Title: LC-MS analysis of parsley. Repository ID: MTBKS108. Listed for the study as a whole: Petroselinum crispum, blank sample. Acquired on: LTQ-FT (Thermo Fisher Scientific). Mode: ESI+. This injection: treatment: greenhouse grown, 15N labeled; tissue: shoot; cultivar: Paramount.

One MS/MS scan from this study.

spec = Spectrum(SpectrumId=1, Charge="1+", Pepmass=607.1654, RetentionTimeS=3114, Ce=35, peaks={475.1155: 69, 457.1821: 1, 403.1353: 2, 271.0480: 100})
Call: Tentative composition C28H31O15+. A better scan would help confirm this. Much of the strong signal is not assigned to this ion.
